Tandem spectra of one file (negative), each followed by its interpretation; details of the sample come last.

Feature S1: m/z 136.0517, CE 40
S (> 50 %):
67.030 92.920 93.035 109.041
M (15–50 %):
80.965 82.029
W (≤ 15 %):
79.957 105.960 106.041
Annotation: Likely formula C6H7N3O ([M-H]-, ion C6H6N3O-). The spectrum may be mixed. Retention time: 10.2 min.
Annotated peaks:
  109.041 C5H5N2O- (loss of HCN)
  106.041 C5H4N3- (loss of CH2O)
  82.029 C4H4NO- (loss of C2H2N2)
  67.030 C3H3N2- (loss of C3H3NO)

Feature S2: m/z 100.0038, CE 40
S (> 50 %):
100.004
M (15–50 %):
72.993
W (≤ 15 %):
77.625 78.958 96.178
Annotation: Likely formula C3H3NO3 ([M-H]-, ion C3H2NO3-). Retention time: 10.1 min.
Structure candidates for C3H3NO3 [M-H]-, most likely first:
  2-cyano-2-hydroxyacetic acid, N#CC(O)C(=O)O (in silico) (0.16)
  4-hydroxy-2H-1,2-oxazol-5-one, O=c1o[nH]cc1O (0.05)
  something else (0.79)
Annotated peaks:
  100.004 precursor
  72.993 C2HO3- (loss of HCN)

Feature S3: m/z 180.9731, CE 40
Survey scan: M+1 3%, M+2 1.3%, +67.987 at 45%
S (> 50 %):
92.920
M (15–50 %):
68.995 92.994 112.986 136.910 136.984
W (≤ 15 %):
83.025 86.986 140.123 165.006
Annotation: Composition C3HF3NaO4-; not identified further. Class: Carboxylic acids and derivatives. This ion alone may not settle the call. Retention time: 10.2 min.
Annotated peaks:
  136.984 C2HF3NaO2- (loss of CO2)
  112.986 C2F3O2- (loss of CHNaO2)
  86.986 CHFNaO2- (loss of C2F2O2)
  68.995 CF3- (loss of C2HNaO4)

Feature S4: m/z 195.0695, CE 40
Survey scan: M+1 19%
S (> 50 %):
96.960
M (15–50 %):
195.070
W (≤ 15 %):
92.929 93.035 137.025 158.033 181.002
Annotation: Candidate ion formulas, none certain: C7H15O4S-, score 0.51. The first would be C7H16O4S as [M-H]-. If C7H15O4S-: peaks explained: 96.960 HO4S-, 93.035 C6H5O-. Retention time: 10.0 min.

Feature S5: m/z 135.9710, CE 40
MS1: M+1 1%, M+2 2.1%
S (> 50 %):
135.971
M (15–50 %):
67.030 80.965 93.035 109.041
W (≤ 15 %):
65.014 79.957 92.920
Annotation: Best ion formula, uncertain: C2H2NO4S-. This scan alone may not settle the call. Retention time: 10.0 min.

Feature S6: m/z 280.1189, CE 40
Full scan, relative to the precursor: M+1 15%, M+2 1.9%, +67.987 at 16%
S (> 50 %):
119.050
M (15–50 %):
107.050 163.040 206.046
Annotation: [M-H]- of C14H19NO5; probably CC(C)(C)OC(=O)NC(Cc1ccc(O)cc1)C(=O)O or a near isomer. Class: Carboxylic acids and derivatives. Retention time: 10.0 min.
Structure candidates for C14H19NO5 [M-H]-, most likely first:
  CC(C)(C)OC(=O)NC(Cc1ccc(O)cc1)C(=O)O (0.38)
  CC(C)(C)OC(=O)NC(Cc1cccc(O)c1)C(=O)O (0.04)
  something else (0.58)
Annotated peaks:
  206.046 C10H8NO4- (loss of C4H10O)
  163.040 C9H7O3- (loss of C5H11NO2)
  119.050 C8H7O- (loss of C6H11NO4)
  107.050 C7H7O- (loss of C7H11NO4)

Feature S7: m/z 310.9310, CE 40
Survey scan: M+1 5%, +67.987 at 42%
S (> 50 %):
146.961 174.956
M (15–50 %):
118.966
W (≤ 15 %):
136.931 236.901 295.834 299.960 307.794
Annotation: Likely inorganic or metal-containing ion. This scan alone may not settle the call. Retention time: 10.2 min.

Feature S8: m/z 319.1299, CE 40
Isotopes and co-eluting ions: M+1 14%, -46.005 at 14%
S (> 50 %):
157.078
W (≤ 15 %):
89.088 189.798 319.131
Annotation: Best ion formula, uncertain: C16H19N2O5-. Retention time: 10.1 min.
Annotated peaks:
  319.131 precursor
  157.078 C10H9N2- (loss of C6H10O5)

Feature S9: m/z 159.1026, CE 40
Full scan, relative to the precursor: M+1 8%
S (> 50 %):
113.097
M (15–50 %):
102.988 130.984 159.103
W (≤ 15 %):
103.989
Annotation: Best ion formula, uncertain: C8H15O3-. Retention time: 10.2 min.
Annotated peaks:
  159.103 precursor
  113.097 C7H13O- (loss of CH2O2)

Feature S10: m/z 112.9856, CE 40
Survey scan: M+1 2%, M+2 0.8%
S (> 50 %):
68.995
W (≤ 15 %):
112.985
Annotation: [M-H]- of C2HF3O2, probably Trifluoroacetic acid, O=C(O)C(F)(F)F. Class: Carboxylic acids and derivatives. Retention time: 10.2 min.
Structure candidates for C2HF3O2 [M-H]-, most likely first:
  Trifluoroacetic acid, O=C(O)C(F)(F)F (0.81)
  something else (0.19)
Annotated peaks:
  112.985 precursor
  68.995 CF3- (loss of CO2)

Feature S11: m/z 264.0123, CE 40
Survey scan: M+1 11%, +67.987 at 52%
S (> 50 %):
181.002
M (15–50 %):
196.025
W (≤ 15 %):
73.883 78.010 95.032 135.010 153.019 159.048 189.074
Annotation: [M-H+HCOONa]- of C8H7NO5; best candidate, uncertain: 5-Nitrovanillin, COc1cc(C=O)cc([N+](=O)[O-])c1O. This ion alone may not settle the call. Retention time: 10.3 min.
Annotated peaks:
  196.025 C8H6NO5- (loss of CHNaO2)
  153.019 C7H5O4- (loss of C2H2NNaO3)

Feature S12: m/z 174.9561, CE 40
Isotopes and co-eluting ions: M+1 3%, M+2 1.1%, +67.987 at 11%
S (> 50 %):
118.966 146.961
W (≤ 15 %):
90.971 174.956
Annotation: Reads as calcium adduct ion (CaC3H3O6-). Retention time: 10.1 min.

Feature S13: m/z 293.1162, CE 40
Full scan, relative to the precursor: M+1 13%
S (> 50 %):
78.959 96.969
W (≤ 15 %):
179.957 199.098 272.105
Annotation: Best ion formula, uncertain: C12H22O6P-. Retention time: 10.1 min.
Annotated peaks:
  96.969 H2O4P- (loss of C12H20O2)
  78.959 O3P-

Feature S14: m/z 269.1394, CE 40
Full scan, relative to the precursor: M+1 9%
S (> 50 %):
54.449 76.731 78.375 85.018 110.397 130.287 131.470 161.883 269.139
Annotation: Composition C14H21O5-; not identified further. This scan alone may not settle the call. Some main peaks are unassigned, so the spectrum may be mixed. Retention time: 10.1 min.

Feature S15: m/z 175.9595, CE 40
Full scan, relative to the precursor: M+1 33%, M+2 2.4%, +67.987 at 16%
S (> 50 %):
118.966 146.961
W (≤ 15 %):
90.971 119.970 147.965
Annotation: Likely inorganic or metal-containing ion. Retention time: 10.1 min.

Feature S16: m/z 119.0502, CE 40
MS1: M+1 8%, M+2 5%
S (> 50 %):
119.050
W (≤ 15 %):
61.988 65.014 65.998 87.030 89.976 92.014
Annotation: Best ion formula, uncertain: C8H7O-. Retention time: 10.0 min.

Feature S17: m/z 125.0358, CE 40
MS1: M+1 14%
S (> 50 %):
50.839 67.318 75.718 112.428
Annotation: Best ion formula, uncertain: C5H5N2O2-. This scan alone may not settle the call. Some main peaks are unassigned, so the spectrum may be mixed. Retention time: 10.0 min.

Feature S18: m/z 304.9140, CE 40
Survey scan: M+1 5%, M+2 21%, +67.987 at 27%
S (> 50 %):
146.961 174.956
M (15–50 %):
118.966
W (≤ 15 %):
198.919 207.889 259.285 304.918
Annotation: Likely inorganic or metal-containing ion. Retention time: 10.1 min.

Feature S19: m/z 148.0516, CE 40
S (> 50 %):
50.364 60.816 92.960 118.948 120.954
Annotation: Composition C7H6N3O-; not identified further. This scan alone may not settle the call. Some main peaks are unassigned, so the spectrum may be mixed. Retention time: 10.0 min.

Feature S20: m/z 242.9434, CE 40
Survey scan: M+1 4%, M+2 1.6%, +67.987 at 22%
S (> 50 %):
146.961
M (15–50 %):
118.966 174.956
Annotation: Likely inorganic or metal-containing ion. This scan alone may not settle the call. Retention time: 10.2 min.

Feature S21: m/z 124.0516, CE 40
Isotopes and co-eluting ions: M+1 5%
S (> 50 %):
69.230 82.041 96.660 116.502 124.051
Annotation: Composition C5H6N3O-; not identified further. This scan alone may not settle the call. Retention time: 10.3 min.

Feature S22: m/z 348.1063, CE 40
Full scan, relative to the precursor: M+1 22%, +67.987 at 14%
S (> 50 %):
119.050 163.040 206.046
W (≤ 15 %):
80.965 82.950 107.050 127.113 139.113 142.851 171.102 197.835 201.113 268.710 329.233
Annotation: [M-H+HCOONa]- of C14H19NO5; probably CC(C)(C)OC(=O)NC(Cc1ccc(O)cc1)C(=O)O or a near isomer. This ion alone may not settle the call. Retention time: 10.1 min.
Annotated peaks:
  206.046 C10H8NO4- (loss of C5H11NaO3)
  201.113 C10H17O4- (loss of C5H2NNaO3)
  171.102 C9H15O3- (loss of C6H4NNaO4)
  163.040 C9H7O3- (loss of C6H12NNaO4)
  139.113 C9H15O-
  127.113 C8H15O-
  119.050 C8H7O-
  107.050 C7H7O-

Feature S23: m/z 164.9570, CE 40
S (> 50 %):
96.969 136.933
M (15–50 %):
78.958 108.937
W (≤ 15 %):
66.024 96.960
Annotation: Likely inorganic or metal-containing ion. The spectrum may be mixed. Retention time: 10.2 min.

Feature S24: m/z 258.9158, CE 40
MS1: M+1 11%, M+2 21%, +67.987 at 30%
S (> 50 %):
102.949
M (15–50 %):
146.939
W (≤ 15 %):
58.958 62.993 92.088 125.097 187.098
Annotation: Likely inorganic or metal-containing ion. Retention time: 10.1 min.

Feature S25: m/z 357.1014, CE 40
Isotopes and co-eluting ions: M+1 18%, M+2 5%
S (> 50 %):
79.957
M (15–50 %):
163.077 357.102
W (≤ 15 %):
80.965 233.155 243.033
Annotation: [M-H]- of C16H22O7S; best candidate, uncertain: Cc1c(C)c2c(c(C)c1OS(=O)(=O)O)CCC(C)(CCC(=O)O)O2. Retention time: 10.1 min.
Structure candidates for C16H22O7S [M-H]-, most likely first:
  Cc1c(C)c2c(c(C)c1OS(=O)(=O)O)CCC(C)(CCC(=O)O)O2 (0.68)
  Cc1c(C)c(OS(=O)(=O)O)c(C)c(CCC2(C)CCC(=O)O2)c1O (0.09)
  something else (0.23)
Annotated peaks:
  357.102 precursor
  243.033 C10H11O5S- (loss of C6H10O2)
  233.155 C15H21O2- (loss of CO5S)
  163.077 C10H11O2- (loss of C6H10O5S)
  80.965 HO3S-

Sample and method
Species: Canis lupus familiaris
Mass spectrometer: Thermo Q Exactive Orbitrap
Material: serum
Sample: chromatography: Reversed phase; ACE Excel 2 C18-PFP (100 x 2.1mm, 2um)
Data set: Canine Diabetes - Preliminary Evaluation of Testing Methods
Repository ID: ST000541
